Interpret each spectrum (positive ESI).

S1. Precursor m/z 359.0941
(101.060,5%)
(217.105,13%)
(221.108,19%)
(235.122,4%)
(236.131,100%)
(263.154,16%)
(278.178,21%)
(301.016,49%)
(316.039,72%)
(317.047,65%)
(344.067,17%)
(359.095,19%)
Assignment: Mass differences fit C3H6 to 317.047. Ranked ion formulas (unconfirmed): C14H20ClN4O3S+, score 0.11. Retention 622 s.

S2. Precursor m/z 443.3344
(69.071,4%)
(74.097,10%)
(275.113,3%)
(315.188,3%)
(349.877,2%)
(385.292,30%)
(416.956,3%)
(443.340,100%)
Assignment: Ion formula probably C23H48NaO6+. Another ion of the same compound would help confirm this. Retention 627 s.

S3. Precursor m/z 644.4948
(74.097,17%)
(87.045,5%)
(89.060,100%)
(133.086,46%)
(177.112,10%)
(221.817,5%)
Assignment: [M+NH4]+ of C32H66O11; a weak lead is CCCCCCCCCCCCOCCOCCOCCOCCOCCOCCOCCOCCOCCOCCO or something close to it. Confidence 0.65. Retention 619 s.
Possible structures for C32H66O11 [M+NH4]+ (probability): CCCCCCCCCCCCOCCOCCOCCOCCOCCOCCOCCOCCOCCOCCO (0.65); not listed (0.35)
Fragment ions: m/z 87.045 C4H7O2+; m/z 89.060 C4H9O2+; m/z 133.086 C6H13O3+; m/z 177.112 C8H17O4+

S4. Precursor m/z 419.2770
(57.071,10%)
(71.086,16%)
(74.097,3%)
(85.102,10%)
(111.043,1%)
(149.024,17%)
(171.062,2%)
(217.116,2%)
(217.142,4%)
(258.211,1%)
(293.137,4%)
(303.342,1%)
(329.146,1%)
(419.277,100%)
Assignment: Low-mass fragments fit 149.024 C8H5O3+, 85.102 C6H13+, 74.097 C4H12N+, 71.086 C5H11+. Commonly read as 149.024 (phthalate), though other structures fit. Retention 621 s.

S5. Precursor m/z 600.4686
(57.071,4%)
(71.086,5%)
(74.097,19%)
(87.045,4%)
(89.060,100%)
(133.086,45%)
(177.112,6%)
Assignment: [M+NH4]+ of C30H62O10; probably Polidocanol, CCCCCCCCCCCCOCCOCCOCCOCCOCCOCCOCCOCCOCCO or a near isomer. Class: Organooxygen compounds. Confidence 0.88. Retention 621 s.
Possible structures for C30H62O10 [M+NH4]+ (probability): Polidocanol, CCCCCCCCCCCCOCCOCCOCCOCCOCCOCCOCCOCCOCCO (0.88); not listed (0.12)
Fragment ions: m/z 57.071 C4H9+; m/z 71.086 C5H11+; m/z 87.045 C4H7O2+; m/z 89.060 C4H9O2+; m/z 133.086 C6H13O3+; m/z 177.112 C8H17O4+

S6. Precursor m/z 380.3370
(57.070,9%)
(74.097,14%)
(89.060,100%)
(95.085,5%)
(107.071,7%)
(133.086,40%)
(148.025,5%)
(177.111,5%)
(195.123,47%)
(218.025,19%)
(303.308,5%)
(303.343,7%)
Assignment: [M+NH4]+ of C20H42O5; a weak lead is 3,6,9,12-Tetraoxatetracosan-1-ol, CCCCCCCCCCCCOCCOCCOCCOCCO or something close to it. Confidence 0.67. Retention 627 s.
Possible structures for C20H42O5 [M+NH4]+ (probability): 3,6,9,12-Tetraoxatetracosan-1-ol, CCCCCCCCCCCCOCCOCCOCCOCCO (0.67); 2-[2-[2-(2-dodecan-2-yloxyethoxy)ethoxy]ethoxy]ethanol, CCCCCCCCCCC(C)OCCOCCOCCOCCO (0.09); 2-[2-[2-(2-dodecan-3-yloxyethoxy)ethoxy]ethoxy]ethanol, CCCCCCCCCC(CC)OCCOCCOCCOCCO (0.06); not listed (0.18)
Fragment ions: m/z 57.070 C4H9+; m/z 95.085 C7H11+; m/z 107.071 C4H11O3+; m/z 195.123 C8H19O5+

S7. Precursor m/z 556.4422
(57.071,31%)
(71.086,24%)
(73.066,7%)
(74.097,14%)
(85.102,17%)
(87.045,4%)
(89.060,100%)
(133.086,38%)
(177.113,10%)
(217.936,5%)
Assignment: [M+NH4]+ of C28H58O9; probably Octaethylene glycol monododecyl ether, CCCCCCCCCCCCOCCOCCOCCOCCOCCOCCOCCOCCO or a near isomer. Class: Organooxygen compounds. Confidence 0.74. Retention 627 s.
Possible structures for C28H58O9 [M+NH4]+ (probability): Octaethylene glycol monododecyl ether, CCCCCCCCCCCCOCCOCCOCCOCCOCCOCCOCCOCCO (0.74); not listed (0.26)
Fragment ions: m/z 57.071 C4H9+; m/z 71.086 C5H11+; m/z 73.066 C4H9O+; m/z 85.102 C6H13+; m/z 87.045 C4H7O2+; m/z 89.060 C4H9O2+; m/z 133.086 C6H13O3+; m/z 177.113 C8H17O4+

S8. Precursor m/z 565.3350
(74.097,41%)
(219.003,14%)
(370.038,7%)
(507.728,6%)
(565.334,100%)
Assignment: Composition C29H50NaO9+; not identified further. Another ion of the same compound would help confirm this. Retention 622 s.

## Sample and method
Source given for the study: environmental samples
Acquired on: Q Exactive HF
Preparation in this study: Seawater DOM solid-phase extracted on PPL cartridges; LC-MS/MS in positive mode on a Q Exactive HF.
Sample: setting: ocean cast 43; method: LC-MS/MS positive mode, Q Exactive HF; extract: PPL solid-phase extraction; material: seawater dissolved organic matter
Data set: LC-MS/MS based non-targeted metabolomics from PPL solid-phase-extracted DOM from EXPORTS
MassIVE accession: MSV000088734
